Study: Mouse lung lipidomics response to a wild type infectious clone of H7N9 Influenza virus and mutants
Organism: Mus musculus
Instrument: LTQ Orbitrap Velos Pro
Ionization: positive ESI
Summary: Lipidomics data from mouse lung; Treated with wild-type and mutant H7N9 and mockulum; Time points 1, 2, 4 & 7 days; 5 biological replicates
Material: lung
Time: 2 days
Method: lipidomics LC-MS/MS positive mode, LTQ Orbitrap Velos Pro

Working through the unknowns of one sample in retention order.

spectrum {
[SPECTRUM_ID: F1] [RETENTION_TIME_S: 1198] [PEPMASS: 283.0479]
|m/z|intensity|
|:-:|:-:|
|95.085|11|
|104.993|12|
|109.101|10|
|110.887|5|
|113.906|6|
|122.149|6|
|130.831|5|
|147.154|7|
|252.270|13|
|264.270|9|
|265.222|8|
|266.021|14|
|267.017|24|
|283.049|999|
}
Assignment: Mass differences fit NH3 to 266.021. Low-mass fragments fit 95.085 C7H11+.

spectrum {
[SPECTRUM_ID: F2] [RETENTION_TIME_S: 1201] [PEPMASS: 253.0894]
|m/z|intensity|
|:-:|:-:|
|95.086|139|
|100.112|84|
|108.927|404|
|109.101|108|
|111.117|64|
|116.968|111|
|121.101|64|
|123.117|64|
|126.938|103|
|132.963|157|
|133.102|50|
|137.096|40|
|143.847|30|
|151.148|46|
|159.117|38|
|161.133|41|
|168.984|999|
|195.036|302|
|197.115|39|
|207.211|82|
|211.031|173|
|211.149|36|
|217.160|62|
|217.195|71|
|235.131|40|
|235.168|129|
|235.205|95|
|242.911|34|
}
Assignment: Low-mass fragments fit 123.117 C9H15+, 121.101 C9H13+, 111.117 C8H15+, 109.101 C8H13+, 95.086 C7H11+.

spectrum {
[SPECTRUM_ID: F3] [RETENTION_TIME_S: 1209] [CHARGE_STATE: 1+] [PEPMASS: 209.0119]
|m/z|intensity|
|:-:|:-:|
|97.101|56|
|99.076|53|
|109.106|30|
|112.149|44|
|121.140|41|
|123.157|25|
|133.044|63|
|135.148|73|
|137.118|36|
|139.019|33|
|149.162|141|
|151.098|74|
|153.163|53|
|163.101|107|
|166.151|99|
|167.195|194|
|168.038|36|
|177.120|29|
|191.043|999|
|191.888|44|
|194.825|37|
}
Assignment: Unassigned.

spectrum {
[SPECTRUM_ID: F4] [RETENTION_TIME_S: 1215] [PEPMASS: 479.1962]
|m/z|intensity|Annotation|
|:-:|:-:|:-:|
|117.010|933||
|125.001|42|C2H6O4P+|
|127.016|853|C2H8O4P+|
|147.021|531|C5H8O3P+|
|147.080|24||
|159.021|80|C6H8O3P+|
|163.016|67|C5H8O4P+|
|165.031|144|C5H10O4P+|
|179.047|432|C6H12O4P+|
|181.027|45|C5H10O5P+|
|188.971|31||
|193.063|68|C7H14O4P+|
|195.042|115|C6H12O5P+|
|206.982|51|C2H9O7P2+|
|209.058|278|C7H14O5P+|
|211.052|140|C10H12O3P+|
|215.084|42|C10H16O3P+|
|227.068|118||
|243.019|342|C6H13O6P2+|
|267.115|35||
|273.030|999|C7H15O7P2+|
|323.177|118|C18H28O3P+|
|353.189|176|C19H30O4P+|
|358.176|28||
|369.182|29||
|419.256|134||
|423.135|79|C17H29O8P2+|
|479.195|195|C21H37O8P2+ precursor|
}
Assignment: C21H37O8P2+; most likely C21H36O8P2 as [M+H]+. No structure assigned.
Chance of each structure for C21H36O8P2 [M+H]+: COP(=O)(OC)OCC1(CO)COP(Oc2ccc(C(C)(C)C)cc2C(C)(C)C)OC1 (in silico) 13%; other 87%

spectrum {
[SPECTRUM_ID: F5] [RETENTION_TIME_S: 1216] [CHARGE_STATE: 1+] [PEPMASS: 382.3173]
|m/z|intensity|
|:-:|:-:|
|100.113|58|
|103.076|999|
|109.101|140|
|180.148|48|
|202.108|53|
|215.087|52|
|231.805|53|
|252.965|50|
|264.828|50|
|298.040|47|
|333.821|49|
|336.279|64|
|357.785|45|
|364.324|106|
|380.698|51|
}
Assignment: Low-mass fragments fit 109.101 C8H13+, 103.076 C5H11O2+, 100.113 C6H14N+.

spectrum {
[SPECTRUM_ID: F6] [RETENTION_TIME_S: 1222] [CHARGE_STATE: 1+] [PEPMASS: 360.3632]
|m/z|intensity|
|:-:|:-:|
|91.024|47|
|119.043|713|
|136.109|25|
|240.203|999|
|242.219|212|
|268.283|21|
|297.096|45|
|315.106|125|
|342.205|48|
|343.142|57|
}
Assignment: Composition C25H46N+; not identified further. A better scan would help confirm this. Some main peaks are unassigned, so the spectrum may be mixed.

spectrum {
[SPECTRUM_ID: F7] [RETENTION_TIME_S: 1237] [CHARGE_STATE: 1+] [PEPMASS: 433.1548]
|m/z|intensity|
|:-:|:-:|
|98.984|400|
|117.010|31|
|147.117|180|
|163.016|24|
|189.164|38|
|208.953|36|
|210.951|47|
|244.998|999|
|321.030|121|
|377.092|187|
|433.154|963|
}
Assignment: Mass differences fit C4H8 to 377.092. Low-mass fragments fit 147.117 C11H15+.

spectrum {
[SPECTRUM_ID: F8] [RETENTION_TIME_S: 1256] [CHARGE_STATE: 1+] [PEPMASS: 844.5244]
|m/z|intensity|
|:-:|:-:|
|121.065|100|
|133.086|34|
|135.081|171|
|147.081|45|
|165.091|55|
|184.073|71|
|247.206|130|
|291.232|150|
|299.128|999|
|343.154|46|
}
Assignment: Low-mass fragments fit 135.081 C9H11O+, 121.065 C8H9O+.
